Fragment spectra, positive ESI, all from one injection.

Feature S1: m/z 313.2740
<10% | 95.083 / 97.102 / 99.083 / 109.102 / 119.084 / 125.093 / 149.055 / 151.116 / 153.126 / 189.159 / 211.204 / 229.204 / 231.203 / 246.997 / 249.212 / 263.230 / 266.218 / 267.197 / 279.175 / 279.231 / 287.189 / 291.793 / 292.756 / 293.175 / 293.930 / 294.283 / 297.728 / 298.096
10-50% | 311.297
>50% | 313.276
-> Tentative composition C19H37O3+. This scan alone may not settle the call. Elutes at 436 s.

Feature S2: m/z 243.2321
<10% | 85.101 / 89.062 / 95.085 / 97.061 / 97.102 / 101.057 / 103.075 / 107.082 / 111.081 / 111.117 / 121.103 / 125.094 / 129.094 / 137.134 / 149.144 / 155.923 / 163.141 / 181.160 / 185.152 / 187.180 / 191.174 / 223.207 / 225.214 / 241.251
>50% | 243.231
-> Ion C15H31O2+, likely [M+H]+ of C15H30O2; structure open. Elutes at 437 s.

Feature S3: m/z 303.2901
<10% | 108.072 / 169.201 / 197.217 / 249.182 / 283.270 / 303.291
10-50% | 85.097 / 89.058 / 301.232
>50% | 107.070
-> Ion C18H39O3+, likely [M+H]+ of C18H38O3; structure open. This scan alone may not settle the call. Elutes at 449 s.
Possible structures for C18H38O3 [M+H]+ (probability): 2-(2-tetradecoxyethoxy)ethanol, CCCCCCCCCCCCCCOCCOCCO 0.41; other 0.59

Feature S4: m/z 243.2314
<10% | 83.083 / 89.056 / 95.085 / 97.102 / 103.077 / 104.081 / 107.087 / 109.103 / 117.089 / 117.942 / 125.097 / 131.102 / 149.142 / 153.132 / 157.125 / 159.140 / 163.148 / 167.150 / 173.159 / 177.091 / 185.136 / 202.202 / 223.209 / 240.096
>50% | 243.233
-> Assigned ions: 163.148 C12H19+, 107.087 C8H11+, 97.102 C7H13+, 95.085 C7H11+. Composition C15H31O2+; not identified further. Elutes at 438 s.

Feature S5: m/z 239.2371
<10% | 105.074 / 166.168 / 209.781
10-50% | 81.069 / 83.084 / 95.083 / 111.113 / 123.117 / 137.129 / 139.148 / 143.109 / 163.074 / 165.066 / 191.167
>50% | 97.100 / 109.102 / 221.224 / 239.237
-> Composition C16H31O+; not identified further. This scan alone may not settle the call. Elutes at 453 s.

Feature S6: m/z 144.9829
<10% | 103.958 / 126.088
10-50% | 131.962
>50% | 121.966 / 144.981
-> Reads as chromium adduct ion (CrC2H7NO3+). Elutes at 449 s.

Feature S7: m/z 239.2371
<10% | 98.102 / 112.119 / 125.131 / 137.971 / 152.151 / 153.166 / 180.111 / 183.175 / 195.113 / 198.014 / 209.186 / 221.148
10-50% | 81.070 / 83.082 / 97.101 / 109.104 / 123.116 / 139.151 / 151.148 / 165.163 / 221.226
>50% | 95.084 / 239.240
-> Losses from the precursor: H2O to 221.226. Formula candidates: C16H31O+ (score 0.94, explains 55%). Assuming C16H31O+: assigned ions: 221.226 C16H29+, 165.163 C12H21+, 123.116 C9H15+, 97.101 C7H13+, 95.084 C7H11+, 81.070 C6H9+. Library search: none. Elutes at 455 s.

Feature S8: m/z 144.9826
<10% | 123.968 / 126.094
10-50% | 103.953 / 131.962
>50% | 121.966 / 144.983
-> Tentative composition C5H2N2NaS+. This scan alone may not settle the call. Much of the strong signal is not assigned to this ion. Elutes at 450 s.

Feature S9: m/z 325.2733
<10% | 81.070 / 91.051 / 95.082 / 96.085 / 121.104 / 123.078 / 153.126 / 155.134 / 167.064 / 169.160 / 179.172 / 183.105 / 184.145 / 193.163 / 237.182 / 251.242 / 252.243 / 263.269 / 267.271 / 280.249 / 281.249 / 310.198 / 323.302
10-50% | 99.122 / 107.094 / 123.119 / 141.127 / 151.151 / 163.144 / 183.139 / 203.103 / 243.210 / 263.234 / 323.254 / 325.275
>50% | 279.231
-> Losses from the precursor: C2H6O to 279.231. Peaks explained: 279.231 C18H31O2+, 183.139 C11H19O2+, 141.127 C9H17O+. Tentative composition C20H37O3+. Elutes at 456 s.

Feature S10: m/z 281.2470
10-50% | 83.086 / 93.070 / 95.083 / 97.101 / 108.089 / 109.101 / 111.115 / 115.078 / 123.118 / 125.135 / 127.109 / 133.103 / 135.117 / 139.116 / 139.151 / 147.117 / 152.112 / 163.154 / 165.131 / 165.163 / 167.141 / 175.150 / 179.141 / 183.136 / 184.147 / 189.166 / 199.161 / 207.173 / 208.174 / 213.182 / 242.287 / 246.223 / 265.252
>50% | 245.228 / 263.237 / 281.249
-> Losses from the precursor: H2O to 263.237, 2 H2O to 245.228. Composition C18H33O2+; not identified further. Elutes at 445 s.

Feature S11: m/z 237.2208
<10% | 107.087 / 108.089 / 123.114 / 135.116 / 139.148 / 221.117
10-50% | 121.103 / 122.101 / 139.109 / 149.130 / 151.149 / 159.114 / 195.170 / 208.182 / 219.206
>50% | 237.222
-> Ion C16H29O+, likely [M+H]+ of C16H28O; structure open. Elutes at 438 s.

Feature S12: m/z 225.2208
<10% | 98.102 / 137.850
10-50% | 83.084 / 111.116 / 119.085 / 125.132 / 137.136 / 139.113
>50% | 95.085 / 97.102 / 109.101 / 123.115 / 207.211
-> Losses from the precursor: H2O to 207.211. Small ions: 125.132 C9H17+, 111.116 C8H15+, 109.101 C8H13+, 97.102 C7H13+. No confident formula. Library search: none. Elutes at 437 s.

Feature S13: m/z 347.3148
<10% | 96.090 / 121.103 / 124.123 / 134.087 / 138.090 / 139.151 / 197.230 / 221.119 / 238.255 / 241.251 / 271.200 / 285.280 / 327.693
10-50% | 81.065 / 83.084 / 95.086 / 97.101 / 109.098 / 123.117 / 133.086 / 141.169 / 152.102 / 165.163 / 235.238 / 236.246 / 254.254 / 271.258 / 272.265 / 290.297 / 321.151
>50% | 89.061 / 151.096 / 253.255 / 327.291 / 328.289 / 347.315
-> Tentative composition C20H43O4+. This scan alone may not settle the call. Elutes at 448 s.

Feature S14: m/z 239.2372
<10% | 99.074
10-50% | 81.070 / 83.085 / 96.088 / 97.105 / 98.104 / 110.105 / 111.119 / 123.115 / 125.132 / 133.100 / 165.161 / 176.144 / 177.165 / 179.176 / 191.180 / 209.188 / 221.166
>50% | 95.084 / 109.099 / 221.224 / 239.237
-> Composition C16H31O+; not identified further. This scan alone may not settle the call. Elutes at 454 s.

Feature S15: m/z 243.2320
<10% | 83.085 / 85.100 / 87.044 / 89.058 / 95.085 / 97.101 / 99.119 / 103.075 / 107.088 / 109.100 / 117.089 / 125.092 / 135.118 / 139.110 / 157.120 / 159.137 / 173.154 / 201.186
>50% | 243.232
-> Losses from the precursor: C3H6 to 201.186. Fragments: 173.154 C10H21O2+, 103.075 C5H11O2+, 85.100 C6H13+. Ion C15H31O2+, likely [M+H]+ of C15H30O2; structure open. Elutes at 441 s.
Possible structures for C15H30O2 [M+H]+ (probability): Pentadecanoic acid, CCCCCCCCCCCCCCC(=O)O 0.21; Methyl tetradecanoate, CCCCCCCCCCCCCC(=O)OC 0.06; other 0.73

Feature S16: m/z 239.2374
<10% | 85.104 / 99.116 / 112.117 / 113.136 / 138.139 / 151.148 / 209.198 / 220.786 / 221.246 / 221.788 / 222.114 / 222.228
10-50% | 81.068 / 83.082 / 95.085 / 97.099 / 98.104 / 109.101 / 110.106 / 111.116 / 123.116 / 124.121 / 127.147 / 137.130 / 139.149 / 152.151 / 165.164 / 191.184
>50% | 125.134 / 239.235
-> Composition C16H31O+; not identified further. This scan alone may not settle the call. Elutes at 457 s.

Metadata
Organism or sample type: Homo sapiens
Instrument: maXis
Preparation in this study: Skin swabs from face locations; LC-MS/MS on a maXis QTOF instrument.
Treatment: Colgate facial cleanser
Material: facial skin swab
Time: day 14, 24 hours after use
Dataset: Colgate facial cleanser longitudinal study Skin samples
